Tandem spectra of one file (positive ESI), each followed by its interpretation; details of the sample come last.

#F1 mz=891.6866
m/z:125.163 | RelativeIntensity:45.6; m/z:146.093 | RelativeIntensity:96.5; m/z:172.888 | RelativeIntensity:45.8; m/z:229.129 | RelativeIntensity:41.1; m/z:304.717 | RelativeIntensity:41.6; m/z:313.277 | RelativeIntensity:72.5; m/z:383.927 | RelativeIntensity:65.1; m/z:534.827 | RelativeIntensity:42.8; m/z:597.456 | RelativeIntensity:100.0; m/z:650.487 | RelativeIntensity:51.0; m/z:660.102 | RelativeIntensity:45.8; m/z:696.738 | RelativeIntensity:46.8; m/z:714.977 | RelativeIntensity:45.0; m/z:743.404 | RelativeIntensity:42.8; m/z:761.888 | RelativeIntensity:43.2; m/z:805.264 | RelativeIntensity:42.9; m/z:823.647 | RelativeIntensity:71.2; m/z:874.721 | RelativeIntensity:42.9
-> Best ion formula, uncertain: C55H96KO6+. Another ion of the same compound would help confirm this. It comes off at 585 s.

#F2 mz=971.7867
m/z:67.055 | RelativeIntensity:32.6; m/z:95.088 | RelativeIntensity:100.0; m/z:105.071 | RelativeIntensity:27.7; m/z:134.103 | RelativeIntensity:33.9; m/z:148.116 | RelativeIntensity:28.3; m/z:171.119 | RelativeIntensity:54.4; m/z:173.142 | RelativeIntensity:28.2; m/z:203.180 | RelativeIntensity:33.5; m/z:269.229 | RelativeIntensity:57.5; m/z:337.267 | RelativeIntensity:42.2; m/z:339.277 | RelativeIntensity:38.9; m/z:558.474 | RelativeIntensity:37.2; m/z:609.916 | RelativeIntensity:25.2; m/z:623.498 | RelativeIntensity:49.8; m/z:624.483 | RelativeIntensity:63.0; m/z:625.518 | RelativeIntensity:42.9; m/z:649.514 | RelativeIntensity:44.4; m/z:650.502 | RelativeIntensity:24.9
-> Best ion formula, uncertain: C63H104NO6+. The selected precursor is its M+1 isotope peak. It comes off at 580 s.

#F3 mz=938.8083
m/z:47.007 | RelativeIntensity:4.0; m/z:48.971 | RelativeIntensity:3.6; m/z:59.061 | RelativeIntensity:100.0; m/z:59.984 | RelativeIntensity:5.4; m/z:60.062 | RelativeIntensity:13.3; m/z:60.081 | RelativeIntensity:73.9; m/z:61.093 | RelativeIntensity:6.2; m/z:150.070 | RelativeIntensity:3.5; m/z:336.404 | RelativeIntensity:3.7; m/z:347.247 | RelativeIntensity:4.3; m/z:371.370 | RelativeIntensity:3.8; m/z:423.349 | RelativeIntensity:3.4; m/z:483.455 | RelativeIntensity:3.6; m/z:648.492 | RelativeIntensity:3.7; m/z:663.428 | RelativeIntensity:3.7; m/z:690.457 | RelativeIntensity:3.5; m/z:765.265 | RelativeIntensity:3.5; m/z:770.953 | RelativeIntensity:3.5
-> Not annotated. It comes off at 601 s.

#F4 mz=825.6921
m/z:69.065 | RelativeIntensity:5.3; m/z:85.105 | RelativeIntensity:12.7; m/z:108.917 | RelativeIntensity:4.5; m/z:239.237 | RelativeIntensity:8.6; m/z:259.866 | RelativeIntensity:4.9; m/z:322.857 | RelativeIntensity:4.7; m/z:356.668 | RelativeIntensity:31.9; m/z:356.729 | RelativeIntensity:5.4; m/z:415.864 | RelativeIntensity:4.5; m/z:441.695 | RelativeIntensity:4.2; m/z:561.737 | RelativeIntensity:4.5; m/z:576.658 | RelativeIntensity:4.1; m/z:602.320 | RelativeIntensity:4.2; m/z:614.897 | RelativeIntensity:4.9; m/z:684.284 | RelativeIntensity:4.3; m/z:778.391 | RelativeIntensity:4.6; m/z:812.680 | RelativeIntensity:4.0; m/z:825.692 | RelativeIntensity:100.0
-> Best ion formula, uncertain: C51H94NaO6+. Another ion of the same compound would help confirm this. It comes off at 606 s.

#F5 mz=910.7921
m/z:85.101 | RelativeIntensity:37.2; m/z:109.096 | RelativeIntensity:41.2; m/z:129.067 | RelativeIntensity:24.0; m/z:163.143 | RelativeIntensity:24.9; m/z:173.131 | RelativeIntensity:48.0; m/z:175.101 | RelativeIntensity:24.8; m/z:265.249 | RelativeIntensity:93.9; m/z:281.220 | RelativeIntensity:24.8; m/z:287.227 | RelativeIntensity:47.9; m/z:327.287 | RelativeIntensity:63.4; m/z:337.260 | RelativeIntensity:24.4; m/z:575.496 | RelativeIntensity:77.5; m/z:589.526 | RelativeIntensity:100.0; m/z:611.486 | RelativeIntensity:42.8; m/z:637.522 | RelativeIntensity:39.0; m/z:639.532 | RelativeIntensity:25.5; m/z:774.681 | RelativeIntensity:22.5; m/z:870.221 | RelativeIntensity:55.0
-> Unknown. It comes off at 613 s.

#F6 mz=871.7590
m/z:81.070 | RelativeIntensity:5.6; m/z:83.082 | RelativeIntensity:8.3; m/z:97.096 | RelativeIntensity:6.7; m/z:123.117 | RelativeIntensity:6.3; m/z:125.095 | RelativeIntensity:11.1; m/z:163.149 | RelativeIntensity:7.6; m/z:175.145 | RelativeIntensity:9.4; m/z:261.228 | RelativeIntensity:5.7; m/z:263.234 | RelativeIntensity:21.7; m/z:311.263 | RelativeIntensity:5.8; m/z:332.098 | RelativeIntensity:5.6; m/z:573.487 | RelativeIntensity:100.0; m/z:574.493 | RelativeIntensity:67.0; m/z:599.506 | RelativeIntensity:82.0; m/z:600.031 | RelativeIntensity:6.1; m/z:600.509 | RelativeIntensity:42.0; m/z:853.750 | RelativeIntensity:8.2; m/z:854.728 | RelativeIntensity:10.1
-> Best ion formula, uncertain: C55H100NO6+. It comes off at 582 s.

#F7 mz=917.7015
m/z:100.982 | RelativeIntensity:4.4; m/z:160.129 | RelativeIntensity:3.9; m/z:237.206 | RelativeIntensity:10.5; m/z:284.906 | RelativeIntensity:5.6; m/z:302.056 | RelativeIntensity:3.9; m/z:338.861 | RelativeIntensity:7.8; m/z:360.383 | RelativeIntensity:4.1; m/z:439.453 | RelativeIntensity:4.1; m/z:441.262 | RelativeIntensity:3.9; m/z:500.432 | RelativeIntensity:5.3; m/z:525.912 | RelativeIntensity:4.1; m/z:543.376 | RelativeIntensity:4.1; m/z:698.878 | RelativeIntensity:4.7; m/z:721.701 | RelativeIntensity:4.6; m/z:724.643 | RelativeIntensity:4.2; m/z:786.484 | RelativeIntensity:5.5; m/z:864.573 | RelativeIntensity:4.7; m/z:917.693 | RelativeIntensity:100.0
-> The ion is C57H98KO6+. Another ion of the same compound would help confirm this. It comes off at 602 s.

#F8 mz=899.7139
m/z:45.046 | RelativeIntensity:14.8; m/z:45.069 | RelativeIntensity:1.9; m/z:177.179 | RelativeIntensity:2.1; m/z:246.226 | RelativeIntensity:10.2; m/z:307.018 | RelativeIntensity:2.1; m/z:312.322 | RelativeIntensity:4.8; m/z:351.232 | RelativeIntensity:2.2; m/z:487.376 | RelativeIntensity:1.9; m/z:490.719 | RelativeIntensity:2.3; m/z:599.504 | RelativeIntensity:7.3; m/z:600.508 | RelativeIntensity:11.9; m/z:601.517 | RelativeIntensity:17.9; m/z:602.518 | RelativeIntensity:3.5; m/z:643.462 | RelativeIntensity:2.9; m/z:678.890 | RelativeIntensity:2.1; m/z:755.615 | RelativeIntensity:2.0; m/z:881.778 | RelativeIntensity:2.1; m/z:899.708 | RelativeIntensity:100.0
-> Best ion formula, uncertain: C57H96NaO6+. Another ion of the same compound would help confirm this. It comes off at 586 s.

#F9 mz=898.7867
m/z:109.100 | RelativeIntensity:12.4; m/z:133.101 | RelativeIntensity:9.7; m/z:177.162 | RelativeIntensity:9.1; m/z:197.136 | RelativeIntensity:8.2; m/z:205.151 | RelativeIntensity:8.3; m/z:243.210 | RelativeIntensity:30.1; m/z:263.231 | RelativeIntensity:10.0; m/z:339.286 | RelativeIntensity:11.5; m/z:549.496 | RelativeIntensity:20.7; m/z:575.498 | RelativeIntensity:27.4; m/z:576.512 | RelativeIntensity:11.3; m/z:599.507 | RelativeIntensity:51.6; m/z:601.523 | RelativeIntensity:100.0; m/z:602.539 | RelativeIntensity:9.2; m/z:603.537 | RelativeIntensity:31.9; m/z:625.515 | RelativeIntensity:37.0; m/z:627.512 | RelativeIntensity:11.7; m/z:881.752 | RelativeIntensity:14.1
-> The ion is C57H104NO6+. It comes off at 618 s.

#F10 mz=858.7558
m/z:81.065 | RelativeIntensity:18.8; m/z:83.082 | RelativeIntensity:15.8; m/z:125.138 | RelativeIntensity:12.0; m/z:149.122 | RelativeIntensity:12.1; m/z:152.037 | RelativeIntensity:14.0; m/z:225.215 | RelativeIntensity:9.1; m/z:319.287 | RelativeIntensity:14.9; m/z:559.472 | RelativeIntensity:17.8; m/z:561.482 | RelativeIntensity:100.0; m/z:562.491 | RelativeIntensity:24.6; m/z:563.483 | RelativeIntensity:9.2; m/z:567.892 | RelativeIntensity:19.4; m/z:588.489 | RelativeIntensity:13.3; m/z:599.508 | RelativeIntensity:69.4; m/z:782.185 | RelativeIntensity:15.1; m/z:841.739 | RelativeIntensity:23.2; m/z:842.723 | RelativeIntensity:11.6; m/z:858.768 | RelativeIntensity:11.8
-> The ion is C54H100NO6+. Some main peaks are unassigned, so the spectrum may be mixed. It comes off at 597 s.

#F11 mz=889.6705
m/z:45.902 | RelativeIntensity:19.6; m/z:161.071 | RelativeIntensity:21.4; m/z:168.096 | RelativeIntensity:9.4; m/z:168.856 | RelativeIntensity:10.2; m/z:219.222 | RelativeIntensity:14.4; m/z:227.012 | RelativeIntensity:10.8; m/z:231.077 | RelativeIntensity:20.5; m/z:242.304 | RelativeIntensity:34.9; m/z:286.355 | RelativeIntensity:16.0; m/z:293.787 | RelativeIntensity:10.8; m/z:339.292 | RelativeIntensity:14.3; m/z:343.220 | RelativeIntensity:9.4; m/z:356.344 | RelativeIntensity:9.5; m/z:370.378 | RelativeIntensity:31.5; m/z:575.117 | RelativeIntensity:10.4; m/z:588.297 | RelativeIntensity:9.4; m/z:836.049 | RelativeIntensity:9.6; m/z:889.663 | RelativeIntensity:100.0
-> The ion is C55H94KO6+. Another ion of the same compound would help confirm this. It comes off at 575 s.

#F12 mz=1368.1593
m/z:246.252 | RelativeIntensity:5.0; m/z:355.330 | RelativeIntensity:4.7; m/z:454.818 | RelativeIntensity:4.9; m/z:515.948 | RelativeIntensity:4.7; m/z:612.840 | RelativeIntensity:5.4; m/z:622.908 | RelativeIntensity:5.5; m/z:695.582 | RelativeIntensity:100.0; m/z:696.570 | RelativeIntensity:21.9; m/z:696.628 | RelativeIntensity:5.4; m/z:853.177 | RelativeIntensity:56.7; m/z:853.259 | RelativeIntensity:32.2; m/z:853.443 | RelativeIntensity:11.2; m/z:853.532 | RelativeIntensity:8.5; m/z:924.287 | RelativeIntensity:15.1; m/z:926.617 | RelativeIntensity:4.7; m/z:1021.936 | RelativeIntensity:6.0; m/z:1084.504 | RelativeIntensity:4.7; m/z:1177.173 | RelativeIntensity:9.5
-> Best ion formula, uncertain: C94H152NaO4+. Another ion of the same compound would help confirm this. Some main peaks are unassigned, so the spectrum may be mixed. It comes off at 615 s.

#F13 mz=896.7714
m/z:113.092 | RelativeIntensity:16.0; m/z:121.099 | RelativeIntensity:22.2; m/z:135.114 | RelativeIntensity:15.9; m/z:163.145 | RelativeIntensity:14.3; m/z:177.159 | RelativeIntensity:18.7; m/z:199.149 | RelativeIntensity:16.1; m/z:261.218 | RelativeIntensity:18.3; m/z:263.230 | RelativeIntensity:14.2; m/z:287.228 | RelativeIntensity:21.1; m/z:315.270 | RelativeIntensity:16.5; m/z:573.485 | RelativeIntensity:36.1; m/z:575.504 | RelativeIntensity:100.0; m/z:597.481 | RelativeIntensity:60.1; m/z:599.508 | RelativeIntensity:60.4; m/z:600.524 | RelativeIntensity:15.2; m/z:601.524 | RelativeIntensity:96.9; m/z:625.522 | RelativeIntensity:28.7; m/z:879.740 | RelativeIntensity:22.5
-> The ion is C57H102NO6+. It comes off at 597 s.

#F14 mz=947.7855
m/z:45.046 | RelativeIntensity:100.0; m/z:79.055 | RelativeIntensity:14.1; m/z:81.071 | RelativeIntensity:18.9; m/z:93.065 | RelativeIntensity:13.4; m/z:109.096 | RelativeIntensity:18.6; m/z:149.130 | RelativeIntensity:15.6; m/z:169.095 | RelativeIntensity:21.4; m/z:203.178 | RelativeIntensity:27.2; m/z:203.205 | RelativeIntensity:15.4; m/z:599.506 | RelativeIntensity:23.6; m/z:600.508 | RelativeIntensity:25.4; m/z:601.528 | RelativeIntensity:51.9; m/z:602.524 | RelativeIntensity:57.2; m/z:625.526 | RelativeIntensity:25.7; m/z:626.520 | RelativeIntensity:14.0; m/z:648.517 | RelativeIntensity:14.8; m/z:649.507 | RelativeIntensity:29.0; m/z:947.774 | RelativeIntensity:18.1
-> Best ion formula, uncertain: C61H104NO6+. The selected precursor is its M+1 isotope peak. It comes off at 589 s.

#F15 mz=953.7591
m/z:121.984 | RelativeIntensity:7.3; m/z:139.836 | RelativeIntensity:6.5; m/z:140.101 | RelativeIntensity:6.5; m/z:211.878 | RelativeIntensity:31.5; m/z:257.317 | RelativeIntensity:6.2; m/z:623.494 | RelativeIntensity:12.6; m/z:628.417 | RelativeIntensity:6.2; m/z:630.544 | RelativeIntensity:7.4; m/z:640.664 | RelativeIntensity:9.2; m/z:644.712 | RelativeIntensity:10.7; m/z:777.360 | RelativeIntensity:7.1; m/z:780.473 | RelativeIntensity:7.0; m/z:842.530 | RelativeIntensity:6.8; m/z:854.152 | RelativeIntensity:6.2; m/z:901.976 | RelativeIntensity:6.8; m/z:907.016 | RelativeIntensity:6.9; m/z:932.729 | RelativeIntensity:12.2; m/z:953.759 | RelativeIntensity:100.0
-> The ion is C61H102NaO6+. Another ion of the same compound would help confirm this. It comes off at 616 s.

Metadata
Organism or sample type: Rattus norvegicus
Material: plasma
Method: lipidomics CSH MS/MS positive
Treatment: whole grain waxy flour control
Group: pooled sample per diet group
Project: Metabolomics Workbench ST000343 - GNPS - Modification of metabolites by gut microbiota in response to diet
